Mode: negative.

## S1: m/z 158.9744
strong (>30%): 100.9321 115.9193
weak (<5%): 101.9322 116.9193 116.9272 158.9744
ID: Likely inorganic or metal-containing ion. Estimated probability 0.80. Retention time: 24.8 min. CE 21.5.

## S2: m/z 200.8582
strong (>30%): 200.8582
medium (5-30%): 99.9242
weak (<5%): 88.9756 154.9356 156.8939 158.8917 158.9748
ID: Likely inorganic or metal-containing ion. Estimated probability 0.80. Retention time: 24.8 min. CE 21.5.

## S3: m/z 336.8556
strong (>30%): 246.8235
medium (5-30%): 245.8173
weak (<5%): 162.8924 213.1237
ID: Likely inorganic or metal-containing ion. Estimated probability 0.80. Retention time: 24.9 min. CE 21.5.

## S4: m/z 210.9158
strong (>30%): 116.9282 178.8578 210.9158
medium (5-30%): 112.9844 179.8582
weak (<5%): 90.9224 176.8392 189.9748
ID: Likely inorganic or metal-containing ion. Estimated probability 0.80. Retention time: 24.9 min. CE 21.5.

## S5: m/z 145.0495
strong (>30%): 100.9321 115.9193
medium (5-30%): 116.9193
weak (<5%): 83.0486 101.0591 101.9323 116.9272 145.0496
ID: Likely inorganic or metal-containing ion. Estimated probability 0.80. The spectrum may be mixed. Retention time: 24.9 min. CE 21.5.

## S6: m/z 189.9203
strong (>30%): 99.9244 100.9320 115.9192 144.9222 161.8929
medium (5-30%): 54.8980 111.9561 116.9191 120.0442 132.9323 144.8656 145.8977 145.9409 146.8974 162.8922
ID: Likely inorganic or metal-containing ion. Estimated probability 0.80. Retention time: 24.9 min. CE 21.5.

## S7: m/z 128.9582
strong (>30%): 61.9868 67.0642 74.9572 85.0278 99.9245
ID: Likely inorganic or metal-containing ion. A better scan would help confirm this. Estimated probability 0.78. The spectrum may be mixed. Retention time: 24.9 min. CE 21.5.

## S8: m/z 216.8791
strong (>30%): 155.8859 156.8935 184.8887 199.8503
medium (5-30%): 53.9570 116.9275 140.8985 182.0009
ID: Likely inorganic or metal-containing ion. Estimated probability 0.80. The spectrum may be mixed. Retention time: 24.9 min. CE 21.5.

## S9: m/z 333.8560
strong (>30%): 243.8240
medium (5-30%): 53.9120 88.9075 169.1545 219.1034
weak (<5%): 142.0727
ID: Likely inorganic or metal-containing ion. Estimated probability 0.65. Retention time: 24.9 min. CE 21.5.

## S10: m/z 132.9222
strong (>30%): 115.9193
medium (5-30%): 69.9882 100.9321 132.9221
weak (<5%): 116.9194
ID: Likely inorganic or metal-containing ion. A better scan would help confirm this. Estimated probability 0.78. Retention time: 24.9 min. CE 21.5.

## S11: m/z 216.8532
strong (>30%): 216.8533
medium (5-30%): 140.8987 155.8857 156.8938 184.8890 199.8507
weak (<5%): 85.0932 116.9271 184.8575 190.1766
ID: Likely inorganic or metal-containing ion. Estimated probability 0.80. Retention time: 24.9 min. CE 21.5.

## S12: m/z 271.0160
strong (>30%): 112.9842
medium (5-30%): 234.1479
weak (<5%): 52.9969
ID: Likely inorganic or metal-containing ion. A better scan would help confirm this. Estimated probability 0.78. Retention time: 24.9 min. CE 21.5.

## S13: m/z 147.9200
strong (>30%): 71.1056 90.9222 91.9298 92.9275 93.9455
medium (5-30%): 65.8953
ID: Likely inorganic or metal-containing ion. A better scan would help confirm this. Estimated probability 0.78. Retention time: 24.9 min. CE 21.5.

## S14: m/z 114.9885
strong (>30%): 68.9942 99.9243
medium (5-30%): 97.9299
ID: Likely inorganic or metal-containing ion. A better scan would help confirm this. Estimated probability 0.78. The spectrum may be mixed. Retention time: 24.9 min. CE 21.5.

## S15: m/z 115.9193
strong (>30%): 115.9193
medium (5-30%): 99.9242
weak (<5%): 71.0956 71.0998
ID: Likely inorganic or metal-containing ion. A better scan would help confirm this. Estimated probability 0.78. Retention time: 24.9 min. CE 21.5.

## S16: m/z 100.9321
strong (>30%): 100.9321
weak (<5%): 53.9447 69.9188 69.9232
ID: Likely inorganic or metal-containing ion. A better scan would help confirm this. Estimated probability 0.78. Retention time: 24.9 min. CE 21.5.

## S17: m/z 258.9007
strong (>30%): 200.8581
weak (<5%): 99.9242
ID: Likely inorganic or metal-containing ion. A better scan would help confirm this. Estimated probability 0.78. Retention time: 24.9 min. CE 21.5.

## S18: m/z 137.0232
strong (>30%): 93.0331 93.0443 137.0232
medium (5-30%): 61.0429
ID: Likely inorganic or metal-containing ion. A better scan would help confirm this. Estimated probability 0.78. The spectrum may be mixed. Retention time: 24.9 min. CE 21.5.

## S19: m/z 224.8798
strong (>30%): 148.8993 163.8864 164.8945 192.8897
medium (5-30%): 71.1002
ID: Likely inorganic or metal-containing ion. Estimated probability 0.80. Retention time: 24.9 min. CE 21.5.

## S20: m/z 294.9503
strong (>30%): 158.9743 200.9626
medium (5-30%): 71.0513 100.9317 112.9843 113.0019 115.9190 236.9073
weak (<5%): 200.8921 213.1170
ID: Likely inorganic or metal-containing ion. Estimated probability 0.80. Retention time: 24.9 min. CE 21.5.

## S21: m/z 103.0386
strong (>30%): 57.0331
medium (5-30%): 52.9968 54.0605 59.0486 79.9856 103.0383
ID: Mass differences fit CO2 to 59.0486, CH2O2 to 57.0331. Retention time: 24.9 min. CE 21.5.

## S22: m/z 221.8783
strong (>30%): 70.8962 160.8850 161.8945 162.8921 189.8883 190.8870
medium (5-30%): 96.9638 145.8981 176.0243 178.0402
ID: Likely inorganic or metal-containing ion. Estimated probability 0.80. Retention time: 24.9 min. CE 21.5.

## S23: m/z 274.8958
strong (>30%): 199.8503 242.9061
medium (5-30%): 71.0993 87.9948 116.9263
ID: Likely inorganic or metal-containing ion. Estimated probability 0.80. Retention time: 24.9 min. CE 21.5.

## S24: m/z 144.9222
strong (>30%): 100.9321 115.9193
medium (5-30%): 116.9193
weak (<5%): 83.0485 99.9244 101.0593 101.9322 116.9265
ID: Likely inorganic or metal-containing ion. Estimated probability 0.80. Retention time: 24.9 min. CE 21.5.

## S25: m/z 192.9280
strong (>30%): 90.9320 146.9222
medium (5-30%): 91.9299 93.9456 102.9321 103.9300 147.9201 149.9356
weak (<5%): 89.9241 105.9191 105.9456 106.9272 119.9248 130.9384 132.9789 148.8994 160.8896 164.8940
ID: Likely inorganic or metal-containing ion. Estimated probability 0.80. Retention time: 24.9 min. CE 21.5.

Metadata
Source: Solanum lycopersicum
Mass spectrometer: Thermo Q Exactive Plus Orbitrap
Strain: Moneymaker
Extract: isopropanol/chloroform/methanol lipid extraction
Treatment: control (no waterlogging)
Method: C30 reversed phase, negative mode
Material: roots
This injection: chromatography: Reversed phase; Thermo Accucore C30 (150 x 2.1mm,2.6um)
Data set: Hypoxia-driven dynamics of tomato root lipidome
